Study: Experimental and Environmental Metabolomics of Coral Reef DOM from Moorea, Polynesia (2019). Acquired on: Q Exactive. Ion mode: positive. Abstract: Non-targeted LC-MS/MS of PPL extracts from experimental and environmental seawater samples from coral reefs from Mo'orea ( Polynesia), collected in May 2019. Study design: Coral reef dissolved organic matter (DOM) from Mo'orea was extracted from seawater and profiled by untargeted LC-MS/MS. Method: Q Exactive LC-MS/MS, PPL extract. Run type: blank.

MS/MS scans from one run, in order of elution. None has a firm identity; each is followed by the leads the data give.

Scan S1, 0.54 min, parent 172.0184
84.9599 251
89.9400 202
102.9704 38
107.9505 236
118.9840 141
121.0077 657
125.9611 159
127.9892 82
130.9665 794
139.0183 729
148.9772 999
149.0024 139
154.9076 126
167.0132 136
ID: Reads as calcium adduct ion (CaC7H6N3+). This scan alone may not settle the call. (p = 0.70)

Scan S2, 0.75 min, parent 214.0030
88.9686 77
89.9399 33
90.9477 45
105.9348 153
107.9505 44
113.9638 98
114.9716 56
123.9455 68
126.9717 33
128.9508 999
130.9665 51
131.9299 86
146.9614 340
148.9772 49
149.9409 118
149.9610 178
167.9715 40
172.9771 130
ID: Likely inorganic or metal-containing ion. (p = 0.80)

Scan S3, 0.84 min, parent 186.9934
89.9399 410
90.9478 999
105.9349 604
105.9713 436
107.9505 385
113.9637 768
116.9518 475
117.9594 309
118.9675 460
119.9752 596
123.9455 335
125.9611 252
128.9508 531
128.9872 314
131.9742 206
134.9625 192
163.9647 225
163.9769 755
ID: Likely inorganic or metal-containing ion. (p = 0.80)
